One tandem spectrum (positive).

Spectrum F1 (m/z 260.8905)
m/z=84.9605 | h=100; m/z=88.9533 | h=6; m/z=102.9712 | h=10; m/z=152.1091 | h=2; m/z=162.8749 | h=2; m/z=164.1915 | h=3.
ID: Likely inorganic or metal-containing ion. RT 32 s.

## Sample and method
Acquired on: Thermo Fusion
This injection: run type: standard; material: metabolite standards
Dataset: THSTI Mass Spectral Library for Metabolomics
